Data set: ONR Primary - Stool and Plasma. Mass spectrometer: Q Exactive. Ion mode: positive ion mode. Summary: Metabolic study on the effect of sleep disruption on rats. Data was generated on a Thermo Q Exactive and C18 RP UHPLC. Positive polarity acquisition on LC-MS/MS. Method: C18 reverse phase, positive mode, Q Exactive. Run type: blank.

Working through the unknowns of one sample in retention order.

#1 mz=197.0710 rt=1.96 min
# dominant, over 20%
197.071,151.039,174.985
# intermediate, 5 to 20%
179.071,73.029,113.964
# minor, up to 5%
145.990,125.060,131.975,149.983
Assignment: Fragments with one fitting formula: 73.029 C3H5O2+.

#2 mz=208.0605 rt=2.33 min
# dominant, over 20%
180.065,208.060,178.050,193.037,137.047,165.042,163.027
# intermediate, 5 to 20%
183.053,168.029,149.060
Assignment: C10H10NO4+; most likely C10H9NO4 as [M+H]+. No structure assigned. Confidence 0.87.
Chance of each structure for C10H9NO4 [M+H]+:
  4,5-dimethoxy-1H-indole-2,3-dione, COc1ccc2c(c1OC)C(=O)C(=O)N2 11%
  4,7-dimethoxy-1H-indole-2,3-dione, COc1ccc(OC)c2c1NC(=O)C2=O 9%
  4,6-dimethoxy-1H-indole-2,3-dione, COc1cc2c(c(OC)c1)C(=O)C(=O)N2 5%
  something else 75%

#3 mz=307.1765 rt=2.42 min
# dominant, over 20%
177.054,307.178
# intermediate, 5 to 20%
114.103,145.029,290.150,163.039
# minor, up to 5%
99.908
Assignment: [M+H]+ of C15H22N4O3, probably Feruloyl agmatine, COc1cc(C=CC(=O)NCCCCNC(=N)N)ccc1O. Confidence 0.75.
Chance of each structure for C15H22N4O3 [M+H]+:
  Feruloyl agmatine, COc1cc(C=CC(=O)NCCCCNC(=N)N)ccc1O 75%
  something else 25%

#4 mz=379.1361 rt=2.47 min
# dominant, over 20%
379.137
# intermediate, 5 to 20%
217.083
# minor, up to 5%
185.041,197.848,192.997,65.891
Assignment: Tentative composition C17H24NaO8+. Confidence 0.89.
Chance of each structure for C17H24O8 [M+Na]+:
  CC(C)C(=O)Cc1ccc(O)cc1OC1OC(CO)C(O)C(O)C1O 19%
  COc1cc(CCC(=O)CC2OC(CO)C(O)C(O)C2O)ccc1O 5%
  Zingerone I(2)-glucopyranoside, COc1cc(CCC(C)=O)ccc1OC1OC(CO)C(O)C(O)C1O 4%
  something else 72%

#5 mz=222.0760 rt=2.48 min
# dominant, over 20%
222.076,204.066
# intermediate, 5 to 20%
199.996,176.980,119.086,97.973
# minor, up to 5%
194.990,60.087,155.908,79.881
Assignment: C11H12NO4+; most likely C11H11NO4 as [M+H]+. No structure assigned.

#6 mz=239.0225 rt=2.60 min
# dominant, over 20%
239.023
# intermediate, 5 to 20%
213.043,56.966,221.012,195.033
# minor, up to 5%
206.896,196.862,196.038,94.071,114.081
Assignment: Precursor loses H2O to 221.012, CO2 to 195.033.

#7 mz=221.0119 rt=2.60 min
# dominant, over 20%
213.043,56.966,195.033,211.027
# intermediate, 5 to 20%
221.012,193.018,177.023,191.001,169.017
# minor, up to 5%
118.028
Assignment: Reads as calcium adduct ion (CaC9H9O4+). Confidence 0.82.

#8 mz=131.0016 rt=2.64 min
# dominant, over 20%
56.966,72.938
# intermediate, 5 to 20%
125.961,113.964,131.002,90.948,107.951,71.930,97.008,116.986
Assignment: Reads as inorganic or metal-containing ion. Confidence 0.80.

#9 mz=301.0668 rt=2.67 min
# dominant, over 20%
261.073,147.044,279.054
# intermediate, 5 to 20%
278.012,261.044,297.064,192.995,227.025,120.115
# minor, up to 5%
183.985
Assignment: Ranked ion formulas (unconfirmed): C11H13N2O8+, score 0.60. The first would be C11H12N2O8 as [M+H]+.

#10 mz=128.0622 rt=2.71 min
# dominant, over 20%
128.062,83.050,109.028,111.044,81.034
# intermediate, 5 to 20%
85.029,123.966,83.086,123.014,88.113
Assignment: Not annotated.

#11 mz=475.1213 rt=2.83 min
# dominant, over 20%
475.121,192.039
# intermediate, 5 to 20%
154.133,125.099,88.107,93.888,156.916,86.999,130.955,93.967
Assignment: Tentative composition C21H24NaO11+. Confidence 0.55.

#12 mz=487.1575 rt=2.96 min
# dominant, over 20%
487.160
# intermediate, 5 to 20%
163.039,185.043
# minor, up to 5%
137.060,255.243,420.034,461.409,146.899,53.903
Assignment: Tentative composition C23H28NaO10+. Confidence 0.83.

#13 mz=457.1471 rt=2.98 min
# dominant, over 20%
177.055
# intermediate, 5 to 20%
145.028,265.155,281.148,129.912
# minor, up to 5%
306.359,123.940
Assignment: [M+Na]+ of C22H26O9; a weak lead is Ciwujiatone, COc1cc(C(=O)C2COC(c3cc(OC)c(O)c(OC)c3)C2CO)cc(OC)c1O or something close to it. Another ion of the same compound would help confirm this. Confidence 0.51.

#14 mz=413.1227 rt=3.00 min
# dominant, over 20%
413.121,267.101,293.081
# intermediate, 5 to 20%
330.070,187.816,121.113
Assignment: Ranked ion formulas (unconfirmed): C22H21O8+, score 0.67. The first would be C22H20O8 as [M+H]+.

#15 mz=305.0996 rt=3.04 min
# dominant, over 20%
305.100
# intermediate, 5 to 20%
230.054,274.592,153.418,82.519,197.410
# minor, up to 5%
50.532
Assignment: Tentative composition C14H18NaO6+. Another ion of the same compound would help confirm this.

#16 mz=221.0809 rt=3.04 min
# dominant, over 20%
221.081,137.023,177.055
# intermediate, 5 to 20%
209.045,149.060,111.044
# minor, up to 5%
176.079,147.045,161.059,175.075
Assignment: C12H13O4+; most likely C12H12O4 as [M+H]+. No structure assigned. Confidence 0.76.

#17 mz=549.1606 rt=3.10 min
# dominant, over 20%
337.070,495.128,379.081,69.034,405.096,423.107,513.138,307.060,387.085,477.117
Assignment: C26H29O13+; most likely C26H28O13 as [M+H]+. No structure assigned.

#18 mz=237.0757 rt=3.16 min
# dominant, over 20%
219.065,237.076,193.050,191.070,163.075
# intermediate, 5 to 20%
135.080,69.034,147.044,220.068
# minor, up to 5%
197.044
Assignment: Tentatively Radicinin, CC=Cc1cc2c(c(=O)o1)C(=O)C(O)C(C)O2 (C12H12O5, [M+H]+). Confidence 0.65.
Chance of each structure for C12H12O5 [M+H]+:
  Radicinin, CC=Cc1cc2c(c(=O)o1)C(=O)C(O)C(C)O2 65%
  something else 35%

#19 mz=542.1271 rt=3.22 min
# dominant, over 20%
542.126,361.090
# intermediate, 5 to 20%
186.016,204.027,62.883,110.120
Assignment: Ranked ion formulas (unconfirmed): C24H25NNaO12+, score 0.50.

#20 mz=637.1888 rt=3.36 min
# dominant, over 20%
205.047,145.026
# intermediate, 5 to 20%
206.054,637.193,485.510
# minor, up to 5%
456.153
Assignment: C31H34NaO13+; most likely C31H34O13 as [M+Na]+. No structure assigned. Confidence 0.80.

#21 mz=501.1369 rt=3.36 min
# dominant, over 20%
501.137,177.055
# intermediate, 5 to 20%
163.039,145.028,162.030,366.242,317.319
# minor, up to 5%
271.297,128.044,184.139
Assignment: C23H26NaO11+; most likely C23H26O11 as [M+Na]+. No structure assigned. Confidence 0.79.

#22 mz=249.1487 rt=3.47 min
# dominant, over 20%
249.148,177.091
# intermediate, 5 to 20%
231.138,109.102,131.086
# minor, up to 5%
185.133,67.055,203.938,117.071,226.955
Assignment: C15H21O3+; most likely C15H20O3 as [M+H]+. No structure assigned. Confidence 0.82.

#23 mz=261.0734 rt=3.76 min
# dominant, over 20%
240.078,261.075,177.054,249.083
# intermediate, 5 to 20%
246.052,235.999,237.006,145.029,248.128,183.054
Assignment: Composition C12H14NaO5+; not identified further. Another ion of the same compound would help confirm this.

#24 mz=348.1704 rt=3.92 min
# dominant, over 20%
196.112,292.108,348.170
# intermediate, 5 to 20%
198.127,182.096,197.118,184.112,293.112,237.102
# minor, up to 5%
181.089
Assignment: Tentatively CC1(C)C=CN2C(=O)C3=CCCN3C(=O)C2Cc2c1[nH]c1ccccc21 (C21H21N3O2, [M+H]+). Confidence 0.64.
Chance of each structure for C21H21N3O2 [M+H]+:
  CC1(C)C=CN2C(=O)C3=CCCN3C(=O)C2Cc2c1[nH]c1ccccc21 64%
  something else 36%

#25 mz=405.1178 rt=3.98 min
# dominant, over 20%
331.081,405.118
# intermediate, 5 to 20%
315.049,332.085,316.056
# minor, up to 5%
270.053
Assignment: C20H21O9+; most likely C20H20O9 as [M+H]+. No structure assigned.

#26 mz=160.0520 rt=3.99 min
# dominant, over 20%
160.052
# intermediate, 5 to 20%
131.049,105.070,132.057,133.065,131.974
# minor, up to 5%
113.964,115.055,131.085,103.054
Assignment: Precursor loses CO to 132.057. Fragments with one fitting formula: 103.054 C8H7+.

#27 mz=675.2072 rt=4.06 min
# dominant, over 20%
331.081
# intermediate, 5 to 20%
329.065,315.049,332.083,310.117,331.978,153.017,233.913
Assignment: Tentative composition C36H35O13+. Confidence 0.51.

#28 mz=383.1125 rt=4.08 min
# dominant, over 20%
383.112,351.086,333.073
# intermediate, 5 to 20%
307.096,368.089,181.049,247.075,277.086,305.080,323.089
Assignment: Composition C21H19O7+; not identified further.

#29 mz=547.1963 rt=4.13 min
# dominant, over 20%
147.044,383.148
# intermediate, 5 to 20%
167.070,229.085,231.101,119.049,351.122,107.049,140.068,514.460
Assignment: Tentative composition C31H31O9+. Confidence 0.77.

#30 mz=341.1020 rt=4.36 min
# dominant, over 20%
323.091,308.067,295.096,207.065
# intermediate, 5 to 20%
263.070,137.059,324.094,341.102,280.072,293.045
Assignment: C19H17O6+; most likely C19H16O6 as [M+H]+. No structure assigned. Confidence 0.82.
Chance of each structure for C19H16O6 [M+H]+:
  COc1cc(-c2c(O)c(C=O)cc3ccc(O)c(OC)c23)ccc1O 7%
  COc1cc(-c2cc3cc(C=CC(=O)O)cc(OC)c3o2)ccc1O 5%
  COc1ccc(-c2cc3cc(C=CC(=O)O)cc(OC)c3o2)cc1O 3%
  something else 85%

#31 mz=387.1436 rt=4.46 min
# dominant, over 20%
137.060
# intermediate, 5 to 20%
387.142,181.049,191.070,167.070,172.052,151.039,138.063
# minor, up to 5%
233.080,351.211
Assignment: C21H23O7+; most likely C21H22O7 as [M+H]+. No structure assigned. Confidence 0.73.

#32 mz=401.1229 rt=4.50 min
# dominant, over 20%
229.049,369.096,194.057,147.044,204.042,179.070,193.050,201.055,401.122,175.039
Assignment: C21H21O8+; most likely C21H20O8 as [M+H]+. No structure assigned. Confidence 0.81.
Chance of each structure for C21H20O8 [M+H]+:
  COc1cc(C=CC(=O)CC(=O)C=Cc2cc(O)c(O)c(OC)c2)cc(O)c1O 22%
  something else 78%

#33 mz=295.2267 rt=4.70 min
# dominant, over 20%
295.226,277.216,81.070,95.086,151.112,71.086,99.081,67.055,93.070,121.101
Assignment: Composition C18H31O3+; not identified further. Confidence 1.00.

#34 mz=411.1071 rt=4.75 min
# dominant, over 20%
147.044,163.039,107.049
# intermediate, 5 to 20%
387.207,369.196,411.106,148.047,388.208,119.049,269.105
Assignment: Tentative composition C22H19O8+. Confidence 0.53.
